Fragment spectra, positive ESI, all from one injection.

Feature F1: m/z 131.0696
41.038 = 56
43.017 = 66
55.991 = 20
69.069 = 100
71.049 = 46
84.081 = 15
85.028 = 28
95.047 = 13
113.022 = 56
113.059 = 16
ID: Neutral losses: H2O to 113.059, C2H6O to 85.028, C2H4O2 to 71.049. Observed at 0.5 min.

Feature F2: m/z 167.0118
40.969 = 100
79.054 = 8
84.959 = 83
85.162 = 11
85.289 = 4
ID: Likely inorganic or metal-containing ion. This scan alone may not settle the call. Estimated probability 0.74. Observed at 2.5 min.

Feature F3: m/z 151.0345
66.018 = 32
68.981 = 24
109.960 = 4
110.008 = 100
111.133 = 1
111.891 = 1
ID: Ranked ion formulas (unconfirmed): C3H7N2O5+ (score 0.12, explains 63%). Observed at 3.2 min.

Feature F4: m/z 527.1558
144.986 = 17
154.967 = 11
202.988 = 6
203.051 = 20 = C6H12NaO6+
263.008 = 12
264.894 = 7
347.093 = 7 = C12H20NaO10+
365.106 = 38
467.133 = 10 = C16H28NaO14+ loss of C2H4O2
527.158 = 100 = precursor
ID: C18H32NaO16+; most likely C18H32O16 as [M+Na]+. No structure assigned. Likely class: Organooxygen compounds. Estimated probability 0.82. Observed at 0.3 min.

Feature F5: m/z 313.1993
55.054 = 28 = C4H7+
67.054 = 32 = C5H7+
81.069 = 100 = C6H9+
95.084 = 63 = C7H11+
119.085 = 34 = C9H11+
123.117 = 37 = C9H15+
125.023 = 54 = C6H5O3+
135.116 = 51 = C10H15+
141.054 = 51 = C7H9O3+
153.055 = 37 = C8H9O3+
ID: C17H29O5+; most likely C17H28O5 as [M+H]+. No structure assigned. Estimated probability 0.79. Observed at 2.6 min.

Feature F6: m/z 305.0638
129.068 = 7 = C10H9+
153.054 = 5 = C8H9O3+
175.074 = 5 = C11H11O2+
203.070 = 16 = C12H11O3+
221.081 = 5 = C12H13O4+ loss of C3O3
231.063 = 25 = C13H11O4+ loss of C2H2O3
259.059 = 100 = C14H11O5+ loss of CH2O2
277.069 = 16 = C14H13O6+ loss of CO
287.054 = 75 = C15H11O6+ loss of H2O
305.063 = 5 = precursor
ID: C15H13O7+; most likely C15H12O7 as [M+H]+. No structure assigned. Estimated probability 0.73. Observed at 1.9 min.
Possible structures for C15H12O7 [M+H]+ (probability): 0.12 Taxifolin, O=C1c2c(O)cc(O)cc2OC(c2ccc(O)c(O)c2)C1O; 0.88 not listed

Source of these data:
Organism: Penicillium atrosanguineum
Mass spectrometer: 6545 Q-TOF LC/MS
Preparation in this study: Cultures grown 11 days at 25 C, extracted with methanol or diluted in acetonitrile, analysed by LC-MS on an Agilent 6545 Q-TOF.
Strain: 34669
Time: 11 days
Genotype: wild type
Medium: PDB Difco
Extract: methanol 1:1
Study: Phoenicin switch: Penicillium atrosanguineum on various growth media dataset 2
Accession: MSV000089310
